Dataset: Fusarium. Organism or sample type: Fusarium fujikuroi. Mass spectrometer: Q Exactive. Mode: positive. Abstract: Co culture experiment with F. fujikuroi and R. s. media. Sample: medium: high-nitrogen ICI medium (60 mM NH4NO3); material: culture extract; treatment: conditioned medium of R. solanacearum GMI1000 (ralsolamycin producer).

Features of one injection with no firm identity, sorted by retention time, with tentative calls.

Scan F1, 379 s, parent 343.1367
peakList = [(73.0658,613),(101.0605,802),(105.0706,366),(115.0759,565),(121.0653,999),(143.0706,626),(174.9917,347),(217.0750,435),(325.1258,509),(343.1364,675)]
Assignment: Low-mass fragments fit 121.0653 C8H9O+, 115.0759 C6H11O2+, 105.0706 C8H9+, 101.0605 C5H9O2+.

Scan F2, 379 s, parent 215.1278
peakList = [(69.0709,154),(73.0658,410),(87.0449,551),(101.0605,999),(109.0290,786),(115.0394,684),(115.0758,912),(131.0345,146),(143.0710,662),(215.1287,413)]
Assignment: Losses from the precursor: C6H10O4 to 69.0709. Low-mass fragments fit 131.0345 C5H7O4+, 115.0758 C6H11O2+, 115.0394 C5H7O3+, 101.0605 C5H9O2+, 87.0449 C4H7O2+.

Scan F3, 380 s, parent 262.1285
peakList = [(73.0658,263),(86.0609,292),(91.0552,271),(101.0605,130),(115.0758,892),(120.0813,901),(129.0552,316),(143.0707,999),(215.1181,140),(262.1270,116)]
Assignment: Formula candidates: C11H20NO6+ (score 0.77, explains 77%). The first would be C11H19NO6 as [M+H]+. Under C11H20NO6+: fragments: 129.0552 C6H9O3+, 120.0813 C8H10N+, 115.0758 C6H11O2+, 101.0605 C5H9O2+, 91.0552 C7H7+, 86.0609 C4H8NO+, 73.0658 C4H9O+.

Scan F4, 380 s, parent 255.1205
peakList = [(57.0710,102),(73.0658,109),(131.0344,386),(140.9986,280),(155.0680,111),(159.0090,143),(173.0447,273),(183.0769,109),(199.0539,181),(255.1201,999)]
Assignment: Low-mass fragments fit 131.0344 C5H7O4+.

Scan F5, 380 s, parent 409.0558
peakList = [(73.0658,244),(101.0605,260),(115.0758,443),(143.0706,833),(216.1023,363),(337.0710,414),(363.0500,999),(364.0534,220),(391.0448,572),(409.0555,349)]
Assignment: Best ion formula, uncertain: C21H13O9+.

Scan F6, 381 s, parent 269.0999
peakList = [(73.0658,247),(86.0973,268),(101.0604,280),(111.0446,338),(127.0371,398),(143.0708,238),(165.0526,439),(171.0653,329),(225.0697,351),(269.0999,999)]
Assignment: Low-mass fragments fit 111.0446 C6H7O2+, 101.0604 C5H9O2+, 86.0973 C5H12N+.

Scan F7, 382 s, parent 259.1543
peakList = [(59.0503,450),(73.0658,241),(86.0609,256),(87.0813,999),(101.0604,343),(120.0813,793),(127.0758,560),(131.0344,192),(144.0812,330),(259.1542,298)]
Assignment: Low-mass fragments fit 144.0812 C10H10N+, 131.0344 C5H7O4+, 127.0758 C7H11O2+, 120.0813 C8H10N+, 101.0604 C5H9O2+, 87.0813 C5H11O+, 86.0609 C4H8NO+.

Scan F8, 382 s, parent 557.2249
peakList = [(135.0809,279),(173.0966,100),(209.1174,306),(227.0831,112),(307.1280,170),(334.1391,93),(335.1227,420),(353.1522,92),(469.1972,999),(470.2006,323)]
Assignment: Formula candidates: C27H33N4O9+ (score 0.08, explains 93%). Low-mass fragments fit 135.0809 C9H11O+.

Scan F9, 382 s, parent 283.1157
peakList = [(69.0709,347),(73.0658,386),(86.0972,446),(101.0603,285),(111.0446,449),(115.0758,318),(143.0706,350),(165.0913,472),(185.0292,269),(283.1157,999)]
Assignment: Low-mass fragments fit 115.0758 C6H11O2+, 111.0446 C6H7O2+, 101.0603 C5H9O2+, 86.0972 C5H12N+.

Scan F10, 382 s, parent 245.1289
peakList = [(70.0662,217,"C4H8N+"),(73.0658,218,"C4H9O+"),(86.0973,198,"C5H12N+"),(89.0242,183),(120.0813,249,"C8H10N+"),(143.0706,219),(158.0965,280,"C11H12N+ (C3H5NO2 lost)"),(186.0918,999,"C12H12NO+ (C2H5NO lost)"),(243.1857,620),(245.1279,329,"precursor")]
Assignment: Best ion formula, uncertain: C14H17N2O2+.

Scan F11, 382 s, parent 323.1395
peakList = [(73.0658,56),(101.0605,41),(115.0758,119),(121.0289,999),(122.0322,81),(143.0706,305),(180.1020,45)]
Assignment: Formula candidates: C19H19N2O3+ (score 0.15, explains 77%). Low-mass fragments fit 115.0758 C6H11O2+.

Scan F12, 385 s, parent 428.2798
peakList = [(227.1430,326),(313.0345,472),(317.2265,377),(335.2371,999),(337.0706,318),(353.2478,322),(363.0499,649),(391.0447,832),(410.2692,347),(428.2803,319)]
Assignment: Tentatively 7-oxo-glycodeoxycholate, CC(CCC(=O)NCC(=O)O)C1CCC2C3C(=O)CC4CC(O)CCC4(C)C3CC(O)C12C or a related isomer (C26H41NO6, [M+H-2H2O]+).

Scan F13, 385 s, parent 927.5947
peakList = [(317.2266,193,"C24H29+"),(335.2370,999,"C24H31O+"),(336.2405,229),(353.2474,282,"C24H33O2+"),(410.2689,445,"C26H36NO3+"),(411.2720,126),(428.2795,597,"C26H38NO4+"),(429.2827,185),(446.2898,420,"C26H40NO5+"),(447.2933,125)]
Assignment: Best ion formula, uncertain: C52H83N2O12+.

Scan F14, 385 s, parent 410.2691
peakList = [(115.0758,380,"C6H11O2+"),(143.0706,750),(227.1429,370,"C16H19O+"),(235.1483,268,"C18H19+"),(253.1592,329,"C18H21O+"),(317.2268,656,"C24H29+ (C2H7NO3 lost)"),(335.2371,999,"C24H31O+ (C2H5NO2 lost)"),(336.2399,265),(337.0710,304),(363.0500,429)]
Assignment: Best ion formula, uncertain: C26H36NO3+. Another ion of the same compound would help confirm this.

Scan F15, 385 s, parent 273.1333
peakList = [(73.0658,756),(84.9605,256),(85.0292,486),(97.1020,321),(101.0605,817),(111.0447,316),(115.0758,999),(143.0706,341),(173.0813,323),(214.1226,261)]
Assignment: Losses from the precursor: C6H8O6 to 97.1020. Low-mass fragments fit 115.0758 C6H11O2+, 111.0447 C6H7O2+, 101.0605 C5H9O2+, 97.1020 C7H13+, 85.0292 C4H5O2+.

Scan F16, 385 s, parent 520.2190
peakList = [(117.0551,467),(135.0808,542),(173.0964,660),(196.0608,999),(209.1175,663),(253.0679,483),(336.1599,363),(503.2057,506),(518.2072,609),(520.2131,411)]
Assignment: Low-mass fragments fit 135.0808 C9H11O+, 117.0551 C5H9O3+.

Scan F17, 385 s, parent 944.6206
peakList = [(335.2371,561,"C24H31O+"),(336.2405,141),(353.2474,144),(410.2691,422,"C26H36NO3+"),(428.2795,697,"C26H38NO4+"),(429.2830,200),(446.2901,999,"C26H40NO5+"),(447.2930,303),(464.3013,222,"C26H42NO6+"),(483.1973,249)]
Assignment: Best ion formula, uncertain: C52H86N3O12+. Another ion of the same compound would help confirm this.

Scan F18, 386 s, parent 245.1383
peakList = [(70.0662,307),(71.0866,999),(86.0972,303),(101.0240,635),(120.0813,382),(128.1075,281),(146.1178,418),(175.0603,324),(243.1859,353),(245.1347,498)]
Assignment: Low-mass fragments fit 128.1075 C7H14NO+, 120.0813 C8H10N+, 101.0240 C4H5O3+, 86.0972 C5H12N+.

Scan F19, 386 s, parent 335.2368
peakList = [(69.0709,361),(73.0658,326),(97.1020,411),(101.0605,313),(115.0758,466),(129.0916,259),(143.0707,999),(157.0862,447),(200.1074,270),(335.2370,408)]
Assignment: Best ion formula, uncertain: C24H31O+. May be an in-source fragment. Much of the strong signal is not assigned to this ion.

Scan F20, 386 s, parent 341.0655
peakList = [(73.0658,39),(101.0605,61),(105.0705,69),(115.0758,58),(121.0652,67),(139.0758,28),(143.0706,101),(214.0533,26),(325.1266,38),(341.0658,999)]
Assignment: Low-mass fragments fit 121.0652 C8H9O+, 115.0758 C6H11O2+, 105.0705 C8H9+, 101.0605 C5H9O2+.

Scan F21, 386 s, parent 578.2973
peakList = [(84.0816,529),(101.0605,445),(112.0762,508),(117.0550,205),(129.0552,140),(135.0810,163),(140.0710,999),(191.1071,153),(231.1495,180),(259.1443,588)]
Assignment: Low-mass fragments fit 140.0710 C7H10NO2+, 135.0810 C9H11O+, 129.0552 C6H9O3+, 117.0550 C5H9O3+, 112.0762 C6H10NO+, 101.0605 C5H9O2+, 84.0816 C5H10N+.

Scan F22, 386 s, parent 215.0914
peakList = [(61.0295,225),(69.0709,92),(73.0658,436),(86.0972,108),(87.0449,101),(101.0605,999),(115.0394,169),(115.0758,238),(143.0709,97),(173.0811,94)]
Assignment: Low-mass fragments fit 115.0758 C6H11O2+, 115.0394 C5H7O3+, 101.0605 C5H9O2+, 87.0449 C4H7O2+.

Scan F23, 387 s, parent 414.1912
peakList = [(73.0658,388,"C4H9O+"),(88.0403,437,"C3H6NO2+"),(101.0605,642,"C5H9O2+"),(107.0498,390,"C7H7O+"),(115.0758,716,"C6H11O2+"),(121.0654,478,"C8H9O+"),(130.0504,999,"C5H8NO3+"),(143.0705,535),(151.0391,800,"C8H7O3+"),(336.1595,536,"C21H22NO3+ (C2H6O3 lost)")]
Assignment: Likely formula C23H27NO6 ([M+H]+, ion C23H28NO6+).

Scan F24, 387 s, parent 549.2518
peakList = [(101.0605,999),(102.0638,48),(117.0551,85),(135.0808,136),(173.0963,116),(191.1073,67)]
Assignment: Formula candidates: C29H41O8S+ (score 0.42, explains 86%); C25H41O13+ (score 0.16, explains 80%). Low-mass fragments fit 135.0808 C9H11O+, 117.0551 C5H9O3+, 101.0605 C5H9O2+.

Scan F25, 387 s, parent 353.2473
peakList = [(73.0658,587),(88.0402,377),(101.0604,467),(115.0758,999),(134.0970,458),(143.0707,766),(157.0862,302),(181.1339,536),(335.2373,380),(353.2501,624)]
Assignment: Losses from the precursor: H2O to 335.2373. Low-mass fragments fit 134.0970 C9H12N+, 115.0758 C6H11O2+, 101.0604 C5H9O2+, 88.0402 C3H6NO2+.

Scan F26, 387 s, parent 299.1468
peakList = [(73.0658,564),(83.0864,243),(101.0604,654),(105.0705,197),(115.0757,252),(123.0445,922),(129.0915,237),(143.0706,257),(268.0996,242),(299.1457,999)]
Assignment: Low-mass fragments fit 129.0915 C7H13O2+, 115.0757 C6H11O2+, 105.0705 C8H9+, 101.0604 C5H9O2+, 83.0864 C6H11+.

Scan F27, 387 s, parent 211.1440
peakList = [(55.0554,102,"C4H7+"),(70.0661,158,"C4H8N+"),(83.0500,154,"C5H7O+"),(86.0972,381,"C5H12N+"),(97.1020,194,"C7H13+"),(99.0448,105,"C5H7O2+"),(111.0445,135,"C6H7O2+"),(125.0966,111,"C8H13O+ (C3H6N2O lost)"),(171.1015,124),(211.1444,999,"precursor")]
Assignment: Best ion formula, uncertain: C11H19N2O2+.

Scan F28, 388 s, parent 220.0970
peakList = [(73.0658,114,"C4H9O+"),(91.0550,93,"C7H7+"),(101.0604,152,"C5H9O2+"),(115.0757,41,"C6H11O2+"),(121.0288,139,"C7H5O2+ (C5H9NO lost)"),(146.0603,999,"C9H8NO+ (C3H6O2 lost)"),(147.0637,103),(174.0552,182,"C10H8NO2+ (C2H6O lost)"),(205.1590,100)]
Assignment: Best ion formula, uncertain: C12H14NO3+.

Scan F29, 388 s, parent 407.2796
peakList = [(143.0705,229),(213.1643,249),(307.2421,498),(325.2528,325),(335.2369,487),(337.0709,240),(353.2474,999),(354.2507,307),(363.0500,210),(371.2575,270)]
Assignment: Unassigned.

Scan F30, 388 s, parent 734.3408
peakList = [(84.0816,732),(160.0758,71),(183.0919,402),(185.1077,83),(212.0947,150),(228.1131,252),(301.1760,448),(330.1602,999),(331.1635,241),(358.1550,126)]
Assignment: Low-mass fragments fit 84.0816 C5H10N+.

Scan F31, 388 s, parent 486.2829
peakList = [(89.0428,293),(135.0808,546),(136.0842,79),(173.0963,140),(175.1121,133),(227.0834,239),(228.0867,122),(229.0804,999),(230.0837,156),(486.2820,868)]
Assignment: Best ion formula, uncertain: C26H41NNaO6+. Another ion of the same compound would help confirm this.

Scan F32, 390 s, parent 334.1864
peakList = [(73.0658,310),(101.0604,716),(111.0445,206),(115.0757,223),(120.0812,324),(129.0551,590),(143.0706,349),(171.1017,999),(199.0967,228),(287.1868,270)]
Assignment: Formula candidates: C15H28NO7+ (score 0.43, explains 76%). Low-mass fragments fit 129.0551 C6H9O3+, 120.0812 C8H10N+, 115.0757 C6H11O2+, 111.0445 C6H7O2+, 101.0604 C5H9O2+.

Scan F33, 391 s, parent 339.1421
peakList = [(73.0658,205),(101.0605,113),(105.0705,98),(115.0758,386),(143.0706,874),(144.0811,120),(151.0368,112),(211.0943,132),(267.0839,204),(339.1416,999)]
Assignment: Low-mass fragments fit 144.0811 C10H10N+, 115.0758 C6H11O2+, 105.0705 C8H9+, 101.0605 C5H9O2+.

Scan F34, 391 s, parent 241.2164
peakList = [(84.0452,405),(90.0557,511),(95.0863,467,"C7H11+"),(97.1019,376,"C7H13+"),(101.0604,767,"C5H9O2+"),(109.1018,503,"C8H13+"),(130.0503,843),(149.1329,441),(200.1285,999),(205.1954,781,"C15H25+ (2 H2O lost)")]
Assignment: Likely formula C15H28O2 ([M+H]+, ion C15H29O2+).
